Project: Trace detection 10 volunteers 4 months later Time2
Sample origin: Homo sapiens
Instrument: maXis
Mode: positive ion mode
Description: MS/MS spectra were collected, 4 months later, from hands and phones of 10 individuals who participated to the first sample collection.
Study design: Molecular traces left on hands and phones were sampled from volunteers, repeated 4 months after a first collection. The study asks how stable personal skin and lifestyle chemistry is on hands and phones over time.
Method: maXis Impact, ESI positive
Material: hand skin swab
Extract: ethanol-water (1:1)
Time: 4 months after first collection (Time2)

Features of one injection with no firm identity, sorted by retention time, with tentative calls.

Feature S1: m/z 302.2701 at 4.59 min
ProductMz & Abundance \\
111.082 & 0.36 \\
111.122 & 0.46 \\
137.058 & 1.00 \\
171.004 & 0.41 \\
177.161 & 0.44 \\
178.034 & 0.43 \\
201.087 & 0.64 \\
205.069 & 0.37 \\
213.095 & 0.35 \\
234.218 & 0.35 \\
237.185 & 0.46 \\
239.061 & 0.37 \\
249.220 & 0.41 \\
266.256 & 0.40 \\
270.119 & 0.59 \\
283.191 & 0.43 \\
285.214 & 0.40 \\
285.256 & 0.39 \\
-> Best ion formula, uncertain: C17H36NO3+. This scan alone may not settle the call. Much of the strong signal is not assigned to this ion.

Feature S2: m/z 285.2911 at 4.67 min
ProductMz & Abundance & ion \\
85.102 & 0.02 &  \\
89.054 & 0.02 &  \\
103.116 & 0.02 &  \\
111.122 & 0.02 &  \\
141.862 & 0.02 &  \\
178.061 & 0.02 &  \\
183.174 & 0.05 & C12H23O+ \\
219.174 & 0.02 &  \\
240.192 & 0.03 &  \\
240.233 & 0.76 & C15H30NO+ (loss of C2H7N) \\
241.047 & 0.02 &  \\
241.102 & 0.02 &  \\
241.234 & 0.11 &  \\
241.928 & 0.02 &  \\
242.243 & 0.02 &  \\
264.124 & 0.02 &  \\
274.177 & 0.02 &  \\
285.292 & 1.00 & precursor \\
-> Best ion formula, uncertain: C17H37N2O+.
Ranked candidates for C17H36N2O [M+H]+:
N-[3-(Dimethylamino)propyl]dodecanamide, CCCCCCCCCCCC(=O)NCCCN(C)C: 0.11
N-[2-(dimethylamino)ethyl]tridecanamide, CCCCCCCCCCCCC(=O)NCCN(C)C: 0.10
N-[3-(ethylamino)propyl]dodecanamide, CCCCCCCCCCCC(=O)NCCCNCC: 0.04
none of these: 0.75

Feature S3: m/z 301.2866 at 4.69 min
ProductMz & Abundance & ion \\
90.946 & 0.02 &  \\
167.156 & 0.02 &  \\
173.108 & 0.03 &  \\
183.176 & 0.05 & C12H23O+ \\
220.795 & 0.02 &  \\
229.075 & 0.02 &  \\
240.025 & 0.02 &  \\
240.233 & 1.00 & C15H30NO+ (loss of C2H7NO) \\
241.235 & 0.19 &  \\
242.236 & 0.03 &  \\
271.128 & 0.02 &  \\
301.286 & 0.48 & precursor \\
-> [M+H]+ of C17H36N2O2; a weak lead is lauramidopropyl dimethylamine oxide, CCCCCCCCCCCC(=O)NCCC[N+](C)(C)[O-] or something close to it. This scan alone may not settle the call.
Ranked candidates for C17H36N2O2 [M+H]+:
lauramidopropyl dimethylamine oxide, CCCCCCCCCCCC(=O)NCCC[N+](C)(C)[O-]: 0.50
none of these: 0.50
